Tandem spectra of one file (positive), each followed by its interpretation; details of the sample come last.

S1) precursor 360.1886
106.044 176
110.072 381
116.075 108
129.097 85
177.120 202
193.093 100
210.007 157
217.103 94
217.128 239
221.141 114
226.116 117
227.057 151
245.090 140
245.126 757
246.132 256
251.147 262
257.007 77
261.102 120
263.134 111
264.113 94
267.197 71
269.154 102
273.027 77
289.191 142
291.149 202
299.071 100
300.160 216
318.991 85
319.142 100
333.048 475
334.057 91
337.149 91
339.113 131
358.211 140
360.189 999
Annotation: Composition C19H26N3O4+; not identified further. A better scan would help confirm this. Elutes at 120 s.

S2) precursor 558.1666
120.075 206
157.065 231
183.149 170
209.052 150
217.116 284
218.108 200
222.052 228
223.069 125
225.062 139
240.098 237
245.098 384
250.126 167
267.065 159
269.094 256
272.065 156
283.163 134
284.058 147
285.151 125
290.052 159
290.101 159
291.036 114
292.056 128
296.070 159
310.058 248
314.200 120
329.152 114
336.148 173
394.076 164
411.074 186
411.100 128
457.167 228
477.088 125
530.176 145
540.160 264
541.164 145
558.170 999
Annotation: Mass differences fit H2O to 540.160. Elutes at 133 s.

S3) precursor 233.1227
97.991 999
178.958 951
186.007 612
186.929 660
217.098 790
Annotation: Composition C11H18N2NaO2+; not identified further. This ion alone may not settle the call. Some main peaks are unassigned, so the spectrum may be mixed. Elutes at 148 s.

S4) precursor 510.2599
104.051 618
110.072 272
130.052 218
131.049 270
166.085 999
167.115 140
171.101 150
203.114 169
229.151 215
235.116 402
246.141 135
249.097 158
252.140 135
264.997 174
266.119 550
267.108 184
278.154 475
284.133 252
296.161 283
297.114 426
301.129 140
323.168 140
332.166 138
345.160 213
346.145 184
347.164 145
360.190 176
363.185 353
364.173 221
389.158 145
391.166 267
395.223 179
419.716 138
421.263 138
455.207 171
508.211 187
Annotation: Best ion formula, uncertain: C26H37N3NaO6+. This ion alone may not settle the call. Elutes at 189 s.
Assigned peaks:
110.072 = C5H8N3+
131.049 = C9H7O+
167.115 = C7H16N2NaO+
171.101 = C9H15O3+
203.114 = C10H16N2NaO+
235.116 = C10H19O6+
246.141 = C8H21N3NaO4+
249.097 = C14H14N2NaO+
252.140 = C17H18NO+
266.119 = C17H16NO2+
267.108 = C14H16N2NaO2+
278.154 = C19H20NO+
297.114 = C18H17O4+
301.129 = C18H18N2NaO+
391.166 = C23H23N2O4+ (loss of C3H14NNaO2)
395.223 = C25H31O4+ (loss of CH6N3NaO2)

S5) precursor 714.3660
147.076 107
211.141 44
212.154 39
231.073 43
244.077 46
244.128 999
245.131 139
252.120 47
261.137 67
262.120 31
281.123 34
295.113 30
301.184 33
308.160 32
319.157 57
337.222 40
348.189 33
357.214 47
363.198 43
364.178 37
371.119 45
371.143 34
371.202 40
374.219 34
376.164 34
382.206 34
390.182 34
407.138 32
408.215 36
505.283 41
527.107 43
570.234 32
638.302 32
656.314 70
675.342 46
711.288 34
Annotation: No confident match or formula. Elutes at 206 s.

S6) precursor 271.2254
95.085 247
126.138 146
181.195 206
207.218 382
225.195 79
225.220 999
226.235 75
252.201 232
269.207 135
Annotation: Best ion formula, uncertain: C16H31O3+. Elutes at 339 s.
Structure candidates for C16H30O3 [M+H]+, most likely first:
2-keto palmitic acid, CCCCCCCCCCCCCCC(=O)C(=O)O: 0.26
not listed: 0.74
Assigned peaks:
95.085 = C7H11+ (loss of C9H20O3)
181.195 = C13H25+ (loss of C3H6O3)
225.220 = C15H29O+ (loss of CH2O2)

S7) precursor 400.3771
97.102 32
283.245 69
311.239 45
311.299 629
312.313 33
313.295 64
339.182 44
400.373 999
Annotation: Best ion formula, uncertain: C24H50NO3+. A better scan would help confirm this. Elutes at 429 s.

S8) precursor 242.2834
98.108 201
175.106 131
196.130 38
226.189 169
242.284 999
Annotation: Best ion formula, uncertain: C16H36N+. Elutes at 592 s.

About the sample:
Source: Staphylococcus aureus
MS platform: maXis
Preparation in this study: Extraction with 50/50 ethyl acetate/methanol, cleanup on Oasis HLB SPE cartridges (30 mg), LC-MS/MS on a maXis instrument.
Material: bacterial isolate extract
Clinical group: atopic dermatitis
Extract: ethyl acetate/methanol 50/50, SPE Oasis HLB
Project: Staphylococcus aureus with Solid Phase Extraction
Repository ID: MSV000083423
